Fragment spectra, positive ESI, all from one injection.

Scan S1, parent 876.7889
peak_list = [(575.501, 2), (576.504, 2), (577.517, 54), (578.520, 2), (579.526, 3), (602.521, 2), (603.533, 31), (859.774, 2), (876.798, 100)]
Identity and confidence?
Best ion formula, uncertain: C55H104NO6+. RT = 12.4 min

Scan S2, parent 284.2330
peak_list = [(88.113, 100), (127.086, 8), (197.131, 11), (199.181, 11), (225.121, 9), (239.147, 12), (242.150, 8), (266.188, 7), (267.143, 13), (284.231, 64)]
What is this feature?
Low-mass fragments fit 88.113 C5H14N+. Ranked ion formulas (unconfirmed): C15H30N3O2+ 0.12. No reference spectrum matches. RT = 12.6 min

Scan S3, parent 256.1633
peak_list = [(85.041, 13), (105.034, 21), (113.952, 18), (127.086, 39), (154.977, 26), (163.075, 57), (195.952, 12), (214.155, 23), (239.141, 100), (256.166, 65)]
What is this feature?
Best ion formula, uncertain: C12H22N3O3+. RT = 13.2 min

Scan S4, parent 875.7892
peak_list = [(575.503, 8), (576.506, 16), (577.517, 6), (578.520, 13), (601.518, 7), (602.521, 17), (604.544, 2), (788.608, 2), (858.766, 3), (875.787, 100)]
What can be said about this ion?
Best ion formula, uncertain: C55H104NO6+. What was isolated is the M+1 isotope of that ion. RT = 13.5 min

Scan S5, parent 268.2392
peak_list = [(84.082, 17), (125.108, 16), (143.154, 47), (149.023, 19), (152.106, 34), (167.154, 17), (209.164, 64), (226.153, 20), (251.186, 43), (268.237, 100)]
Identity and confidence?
Low-mass fragments fit 143.154 C8H19N2+, 125.108 C7H13N2+. No confident formula. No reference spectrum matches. RT = 13.6 min

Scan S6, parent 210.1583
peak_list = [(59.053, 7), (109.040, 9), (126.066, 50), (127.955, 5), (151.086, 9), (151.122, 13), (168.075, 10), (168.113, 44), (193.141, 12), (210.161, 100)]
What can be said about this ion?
Best ion formula, uncertain: C11H20N3O+. The call may need more than this one scan. Confidence 0.53. RT = 13.8 min.
Annotated peaks: 210.161 = precursor | 168.113 = C8H14N3O+ loss of C3H6 | 151.122 = C9H15N2+ loss of C2H5NO | 151.086 = C8H11N2O+ loss of C3H9N | 126.066 = C5H8N3O+ loss of C6H12 | 109.040 = C5H5N2O+ loss of C6H15N

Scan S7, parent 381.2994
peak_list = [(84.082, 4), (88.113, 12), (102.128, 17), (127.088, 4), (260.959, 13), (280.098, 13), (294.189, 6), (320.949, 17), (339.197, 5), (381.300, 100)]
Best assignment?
Low-mass fragments fit 127.088 C6H11N2O+, 102.128 C6H16N+, 88.113 C5H14N+. No confident formula. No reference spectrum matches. RT = 13.8 min

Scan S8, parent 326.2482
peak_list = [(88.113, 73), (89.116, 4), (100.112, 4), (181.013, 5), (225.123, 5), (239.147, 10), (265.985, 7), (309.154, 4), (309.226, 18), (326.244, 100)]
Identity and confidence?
Low-mass fragments fit 100.112 C6H14N+, 88.113 C5H14N+. Ranked ion formulas (unconfirmed): C22H32NO+ 0.45. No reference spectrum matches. RT = 14.1 min

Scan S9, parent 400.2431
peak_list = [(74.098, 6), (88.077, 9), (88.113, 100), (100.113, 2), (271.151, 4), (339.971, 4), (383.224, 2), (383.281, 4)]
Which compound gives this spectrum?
Low-mass fragments fit 88.113 C5H14N+, 88.077 C4H10NO+. Ranked ion formulas (unconfirmed): C19H34N3O6+ 0.10. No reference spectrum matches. RT = 14.4 min

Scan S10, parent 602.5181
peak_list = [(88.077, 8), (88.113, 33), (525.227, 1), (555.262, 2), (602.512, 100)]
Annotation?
Low-mass fragments fit 88.113 C5H14N+, 88.077 C4H10NO+. Ranked ion formulas (unconfirmed): C38H68NO4+ 0.20. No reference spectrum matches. RT = 14.5 min

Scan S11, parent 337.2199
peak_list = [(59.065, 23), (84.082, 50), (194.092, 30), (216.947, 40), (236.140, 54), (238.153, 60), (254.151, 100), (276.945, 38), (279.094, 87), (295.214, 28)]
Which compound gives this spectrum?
No confident formula. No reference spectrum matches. RT = 14.9 min

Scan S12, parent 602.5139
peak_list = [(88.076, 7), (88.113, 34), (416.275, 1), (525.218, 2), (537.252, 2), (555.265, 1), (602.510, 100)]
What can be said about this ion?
Low-mass fragments fit 88.113 C5H14N+, 88.076 C4H10NO+. Ranked ion formulas (unconfirmed): C38H68NO4+ 0.50. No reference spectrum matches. RT = 15.1 min

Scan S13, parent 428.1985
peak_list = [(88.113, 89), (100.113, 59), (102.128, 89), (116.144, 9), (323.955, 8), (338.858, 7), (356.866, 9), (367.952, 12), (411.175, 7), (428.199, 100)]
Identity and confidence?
Ranked ion formulas (unconfirmed): C24H31NO4P+ 0.59; C25H31ClNO3+ 0.17. The first would be C24H30NO4P as [M+H]+. If C24H31NO4P+: fragments: 411.175 C24H28O4P+, 116.144 C7H18N+, 102.128 C6H16N+, 100.113 C6H14N+, 88.113 C5H14N+. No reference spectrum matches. RT = 15.9 min

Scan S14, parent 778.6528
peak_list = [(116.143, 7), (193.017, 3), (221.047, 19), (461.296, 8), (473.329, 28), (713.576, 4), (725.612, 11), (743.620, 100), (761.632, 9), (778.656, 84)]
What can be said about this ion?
Losses from the precursor: H2O + NH3 to 743.620. Low-mass fragments fit 116.143 C7H18N+. No confident formula. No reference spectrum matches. RT = 16.0 min

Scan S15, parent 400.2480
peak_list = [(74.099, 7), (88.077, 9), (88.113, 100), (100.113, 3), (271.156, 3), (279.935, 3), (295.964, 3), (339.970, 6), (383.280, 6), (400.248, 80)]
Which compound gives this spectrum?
Low-mass fragments fit 88.113 C5H14N+, 88.077 C4H10NO+. Ranked ion formulas (unconfirmed): C24H34NO4+ 0.37. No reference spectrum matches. RT = 17.3 min

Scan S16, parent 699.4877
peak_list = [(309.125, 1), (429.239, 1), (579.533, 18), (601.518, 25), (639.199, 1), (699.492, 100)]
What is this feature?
Likely formula C37H73O8P ([M+Na]+, ion C37H73NaO8P+). Class: Glycerophospholipids. Confidence 0.80. RT = 17.6 min.
Annotated peaks: 699.492 = precursor | 601.518 = C37H70NaO4+ loss of H3PO4 | 579.533 = C35H72NaO4+ loss of C2HO4P

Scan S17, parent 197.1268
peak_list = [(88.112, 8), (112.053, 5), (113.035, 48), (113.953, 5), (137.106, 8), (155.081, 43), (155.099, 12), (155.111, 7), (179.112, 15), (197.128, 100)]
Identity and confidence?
Likely formula C10H16N2O2 ([M+H]+, ion C10H17N2O2+). This scan alone may not settle the call. Confidence 0.70. RT = 17.8 min.
Annotated peaks: 197.128 = precursor | 155.081 = C7H11N2O2+ loss of C3H6 | 113.035 = C4H5N2O2+ loss of C6H12 | 88.112 = C5H14N+ loss of C5H3NO2

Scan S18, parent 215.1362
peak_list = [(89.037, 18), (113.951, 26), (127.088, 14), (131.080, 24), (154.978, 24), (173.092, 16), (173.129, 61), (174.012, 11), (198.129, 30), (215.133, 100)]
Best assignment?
No confident formula. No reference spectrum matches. RT = 17.8 min

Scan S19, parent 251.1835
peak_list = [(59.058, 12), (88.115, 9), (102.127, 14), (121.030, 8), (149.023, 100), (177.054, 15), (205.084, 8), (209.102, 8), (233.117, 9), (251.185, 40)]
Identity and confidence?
Best ion formula, uncertain: C12H27O5+. The call may need more than this one scan. Some main peaks are unassigned, so the spectrum may be mixed. RT = 17.8 min

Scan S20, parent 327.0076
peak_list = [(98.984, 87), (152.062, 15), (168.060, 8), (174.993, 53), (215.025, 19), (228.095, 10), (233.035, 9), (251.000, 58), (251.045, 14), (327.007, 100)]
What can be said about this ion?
Likely formula C9H18Cl3O4P ([M+H]+, ion C9H19Cl3O4P+). RT = 17.9 min

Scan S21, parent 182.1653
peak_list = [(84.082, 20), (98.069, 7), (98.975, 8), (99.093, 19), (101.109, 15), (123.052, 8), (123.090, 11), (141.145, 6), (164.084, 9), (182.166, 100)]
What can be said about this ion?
Composition C10H20N3+; not identified further. This scan alone may not settle the call. RT = 17.9 min

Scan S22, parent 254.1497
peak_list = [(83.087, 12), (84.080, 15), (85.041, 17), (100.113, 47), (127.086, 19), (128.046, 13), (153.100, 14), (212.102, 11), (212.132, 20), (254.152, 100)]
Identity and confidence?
Losses from the precursor: C3H6 to 212.102. Low-mass fragments fit 100.113 C6H14N+, 85.041 C3H5N2O+, 84.080 C5H10N+. Possible markers: 84.080 (lysine or pipecolate immonium). No confident formula. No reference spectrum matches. RT = 17.9 min

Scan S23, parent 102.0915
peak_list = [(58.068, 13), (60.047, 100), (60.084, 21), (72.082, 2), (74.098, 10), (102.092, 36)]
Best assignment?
Best ion formula, uncertain: C5H12NO+. RT = 18.0 min

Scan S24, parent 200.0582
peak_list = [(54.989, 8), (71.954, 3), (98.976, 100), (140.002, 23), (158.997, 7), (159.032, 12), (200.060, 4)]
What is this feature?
Reads as calcium adduct ion (CaC7H14NO3+). Confidence 0.58. RT = 18.0 min

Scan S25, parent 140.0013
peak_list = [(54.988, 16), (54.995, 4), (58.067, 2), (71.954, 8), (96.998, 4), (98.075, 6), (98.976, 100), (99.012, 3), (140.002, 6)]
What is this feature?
Likely inorganic or metal-containing ion. Confidence 0.80. RT = 18.0 min

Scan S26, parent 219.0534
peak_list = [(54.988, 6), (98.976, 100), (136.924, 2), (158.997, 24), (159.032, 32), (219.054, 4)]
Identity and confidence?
Likely metal adduct ion. Confidence 0.60. RT = 18.0 min

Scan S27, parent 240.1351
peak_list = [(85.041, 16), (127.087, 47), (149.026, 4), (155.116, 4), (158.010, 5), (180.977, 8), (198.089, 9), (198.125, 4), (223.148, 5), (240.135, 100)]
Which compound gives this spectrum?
Losses from the precursor: C3H6 to 198.089. No confident formula. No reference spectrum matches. RT = 18.0 min

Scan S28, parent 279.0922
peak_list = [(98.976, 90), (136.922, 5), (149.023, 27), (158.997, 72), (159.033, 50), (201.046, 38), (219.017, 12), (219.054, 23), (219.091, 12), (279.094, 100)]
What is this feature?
Likely metal adduct ion. Confidence 0.56. RT = 18.0 min

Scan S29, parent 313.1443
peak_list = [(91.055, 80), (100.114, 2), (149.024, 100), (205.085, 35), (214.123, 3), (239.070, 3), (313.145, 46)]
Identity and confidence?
[M+H]+ of C19H20O4; probably Benzyl butyl phthalate, CCCCOC(=O)c1ccccc1C(=O)OCc1ccccc1 or a near isomer. Class: Benzene and substituted derivatives. Confidence 0.81. RT = 18.1 min.
Candidates for C19H20O4 [M+H]+, with the chance of each: Benzyl butyl phthalate, CCCCOC(=O)c1ccccc1C(=O)OCc1ccccc1: 0.45 | not listed: 0.55
Annotated peaks: 313.145 = precursor | 205.085 = C12H13O3+ loss of C7H8O | 149.024 = C8H5O3+ loss of C11H16O | 91.055 = C7H7+

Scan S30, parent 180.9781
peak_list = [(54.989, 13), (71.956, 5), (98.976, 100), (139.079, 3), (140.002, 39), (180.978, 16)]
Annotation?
Likely inorganic or metal-containing ion. Confidence 0.80. RT = 18.1 min

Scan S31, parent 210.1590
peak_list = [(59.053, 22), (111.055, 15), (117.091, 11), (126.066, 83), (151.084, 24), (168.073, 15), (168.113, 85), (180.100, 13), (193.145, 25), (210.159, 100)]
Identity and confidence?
Best ion formula, uncertain: C11H20N3O+. This scan alone may not settle the call. Confidence 0.73. RT = 18.1 min.
Annotated peaks: 210.159 = precursor | 168.113 = C8H14N3O+ loss of C3H6 | 126.066 = C5H8N3O+ loss of C6H12 | 111.055 = C5H7N2O+ loss of C6H13N

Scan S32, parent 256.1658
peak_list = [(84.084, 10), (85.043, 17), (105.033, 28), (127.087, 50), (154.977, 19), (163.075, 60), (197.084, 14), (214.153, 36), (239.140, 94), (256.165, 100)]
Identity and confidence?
Losses from the precursor: NH3 to 239.140. Ranked ion formulas (unconfirmed): C12H22N3O3+ 0.92. The first would be C12H21N3O3 as [M+H]+. If C12H22N3O3+: main product ions: 239.140 C12H19N2O3+, 163.075 C10H11O2+, 127.087 C6H11N2O+, 105.033 C7H5O+. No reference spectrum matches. RT = 18.1 min

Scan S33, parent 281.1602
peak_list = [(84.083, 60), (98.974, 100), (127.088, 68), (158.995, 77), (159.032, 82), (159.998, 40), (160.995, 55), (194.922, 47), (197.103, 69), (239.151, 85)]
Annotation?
Losses from the precursor: C2H2O to 239.151. No confident formula. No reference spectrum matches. RT = 18.1 min

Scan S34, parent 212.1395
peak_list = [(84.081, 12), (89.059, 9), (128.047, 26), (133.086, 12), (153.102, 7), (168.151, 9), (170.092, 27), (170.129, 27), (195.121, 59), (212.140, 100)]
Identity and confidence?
Losses from the precursor: C2H2O to 170.129, C3H6 to 170.092. Low-mass fragments fit 89.059 C4H9O2+, 84.081 C5H10N+. Possible markers: 89.059 (polyethylene glycol unit), 84.081 (lysine or pipecolate immonium). No confident formula. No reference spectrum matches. RT = 18.2 min

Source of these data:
Source: Homo sapiens
Material: plasma
Treatment: peak exercise
Method: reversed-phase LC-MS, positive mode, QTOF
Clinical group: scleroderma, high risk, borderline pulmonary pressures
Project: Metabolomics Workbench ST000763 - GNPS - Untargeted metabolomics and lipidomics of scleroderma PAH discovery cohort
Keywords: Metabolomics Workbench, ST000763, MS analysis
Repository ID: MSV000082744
